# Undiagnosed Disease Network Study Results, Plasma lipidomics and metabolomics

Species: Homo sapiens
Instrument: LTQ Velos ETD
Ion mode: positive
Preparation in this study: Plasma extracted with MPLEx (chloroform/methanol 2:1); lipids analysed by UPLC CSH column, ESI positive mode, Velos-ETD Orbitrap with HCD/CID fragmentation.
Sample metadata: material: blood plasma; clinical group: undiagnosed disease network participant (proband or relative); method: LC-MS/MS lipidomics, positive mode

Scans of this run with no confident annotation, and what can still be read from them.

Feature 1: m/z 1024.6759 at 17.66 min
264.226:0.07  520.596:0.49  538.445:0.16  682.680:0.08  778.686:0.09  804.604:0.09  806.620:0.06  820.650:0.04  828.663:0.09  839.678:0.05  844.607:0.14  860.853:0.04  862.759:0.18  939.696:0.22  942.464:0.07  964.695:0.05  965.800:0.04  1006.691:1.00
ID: Ion formula probably C52H98NO18+. This scan alone may not settle the call. Some main peaks are unassigned, so the spectrum may be mixed.

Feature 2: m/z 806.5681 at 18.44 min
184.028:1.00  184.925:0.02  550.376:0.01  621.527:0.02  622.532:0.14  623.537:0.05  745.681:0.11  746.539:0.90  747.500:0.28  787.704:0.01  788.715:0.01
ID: Ion C46H81NO8P+, likely [M+H]+ of C46H80NO8P; structure open. This scan alone may not settle the call. (p = 0.77).
Annotated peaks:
  747.500 C43H72O8P+ loss of C3H9N
  184.028 C8H9O3P+•

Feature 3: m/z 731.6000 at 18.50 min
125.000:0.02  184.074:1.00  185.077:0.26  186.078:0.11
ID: Ion formula probably C41H84N2O6P+. This scan alone may not settle the call. (p = 0.85).
Annotated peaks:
  184.074 C5H15NO4P+

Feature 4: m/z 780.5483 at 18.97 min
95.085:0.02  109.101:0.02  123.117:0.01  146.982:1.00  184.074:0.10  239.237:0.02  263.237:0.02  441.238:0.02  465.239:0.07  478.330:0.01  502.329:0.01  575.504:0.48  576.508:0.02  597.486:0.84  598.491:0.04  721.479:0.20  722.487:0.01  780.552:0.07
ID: Ion C42H80NNaO8P+, likely [M+Na]+ of C42H80NO8P; structure open. (p = 0.83).
Annotated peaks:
  780.552 C42H80NNaO8P+ (precursor)
  721.479 C39H71NaO8P+ loss of C3H9N
  465.239 C23H39NaO6P+
  146.982 C2H5NaO4P+

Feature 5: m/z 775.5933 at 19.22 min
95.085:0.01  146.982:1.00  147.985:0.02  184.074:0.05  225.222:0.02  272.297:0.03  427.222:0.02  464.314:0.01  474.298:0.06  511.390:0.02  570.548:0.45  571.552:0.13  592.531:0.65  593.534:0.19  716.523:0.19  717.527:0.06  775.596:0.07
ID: Ion formula probably C42H84N2O8P+. This scan alone may not settle the call.

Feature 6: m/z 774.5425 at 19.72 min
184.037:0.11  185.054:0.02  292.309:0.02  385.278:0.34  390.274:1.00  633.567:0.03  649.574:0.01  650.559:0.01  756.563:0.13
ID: Ion formula probably C45H77NO7P+. This scan alone may not settle the call.

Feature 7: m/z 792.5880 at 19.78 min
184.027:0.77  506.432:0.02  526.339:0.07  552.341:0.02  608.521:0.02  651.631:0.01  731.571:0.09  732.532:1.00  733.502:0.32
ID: Tentatively the lipid PC O-38:6 (C46H82NO7P, [M+H]+).

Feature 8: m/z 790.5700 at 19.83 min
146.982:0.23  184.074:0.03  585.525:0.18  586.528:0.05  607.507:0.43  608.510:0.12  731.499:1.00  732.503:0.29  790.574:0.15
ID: Ion C44H82NNaO7P+, likely [M+Na]+ of C44H82NO7P; structure open. Class: Glycerophospholipids. (p = 0.73).
Annotated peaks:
  790.574 C44H82NNaO7P+ (precursor)
  731.499 C41H73NaO7P+ loss of C3H9N
  146.982 C2H5NaO4P+

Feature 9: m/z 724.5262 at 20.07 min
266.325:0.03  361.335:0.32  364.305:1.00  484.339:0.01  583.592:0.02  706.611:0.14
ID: Ion formula probably C41H75NO7P+. This scan alone may not settle the call.

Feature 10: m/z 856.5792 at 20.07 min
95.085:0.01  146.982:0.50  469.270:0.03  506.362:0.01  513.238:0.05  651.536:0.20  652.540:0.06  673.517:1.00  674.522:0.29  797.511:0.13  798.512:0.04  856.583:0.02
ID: Tentatively the lipid PC 40:6 (C48H84NO8P, [M+Na]+). (p = 0.61).
Annotated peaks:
  856.583 C48H84NNaO8P+ (precursor)
  797.511 C45H75NaO8P+ loss of C3H9N
  513.238 C27H39NaO6P+
  146.982 C2H5NaO4P+

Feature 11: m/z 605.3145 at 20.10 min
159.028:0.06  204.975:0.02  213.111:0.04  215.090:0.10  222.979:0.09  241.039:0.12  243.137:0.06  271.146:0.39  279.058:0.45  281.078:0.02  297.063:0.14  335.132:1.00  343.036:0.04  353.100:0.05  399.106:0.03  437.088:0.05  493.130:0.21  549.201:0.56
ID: [M+H]+ of C33H50O6P2, probably Bis (2,4-di-tert-butylphenyl) pentaerythritol diphosphite, CC(C)(C)c1ccc(OP2OCC3(CO2)COP(Oc2ccc(C(C)(C)C)cc2C(C)(C)C)OC3)c(C(C)(C)C)c1. This scan alone may not settle the call. (p = 0.73).
Candidates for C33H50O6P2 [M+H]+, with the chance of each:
  73% Bis (2,4-di-tert-butylphenyl) pentaerythritol diphosphite, CC(C)(C)c1ccc(OP2OCC3(CO2)COP(Oc2ccc(C(C)(C)C)cc2C(C)(C)C)OC3)c(C(C)(C)C)c1
  27% something else
Annotated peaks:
  271.146 C14H24O3P+
  241.039 C7H15O5P2+

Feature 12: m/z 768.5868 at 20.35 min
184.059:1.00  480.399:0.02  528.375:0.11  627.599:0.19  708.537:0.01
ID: Ion formula probably C44H83NO7P+. This scan alone may not settle the call.

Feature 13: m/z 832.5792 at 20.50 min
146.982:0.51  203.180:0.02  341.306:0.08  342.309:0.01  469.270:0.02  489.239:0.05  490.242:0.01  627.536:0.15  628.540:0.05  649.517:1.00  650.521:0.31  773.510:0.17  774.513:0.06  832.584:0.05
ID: The ion is C46H84NNaO8P+. Class: Glycerophospholipids. (p = 0.91).
Annotated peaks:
  832.584 C46H84NNaO8P+ (precursor)
  773.510 C43H75NaO8P+ loss of C3H9N
  627.536 C41H71O4+
  489.239 C25H39NaO6P+
  341.306 C21H41O3+
  146.982 C2H5NaO4P+

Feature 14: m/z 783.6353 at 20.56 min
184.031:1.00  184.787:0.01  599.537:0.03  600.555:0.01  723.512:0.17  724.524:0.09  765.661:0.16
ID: Probably SM 40:3;O2, C45H87N2O6P, as [M+H]+. This scan alone may not settle the call. (p = 0.79)

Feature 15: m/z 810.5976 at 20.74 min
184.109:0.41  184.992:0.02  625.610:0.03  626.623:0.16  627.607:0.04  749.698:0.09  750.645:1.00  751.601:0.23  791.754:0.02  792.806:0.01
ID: The ion is C46H85NO8P+. This scan alone may not settle the call. Some main peaks are unassigned, so the spectrum may be mixed.
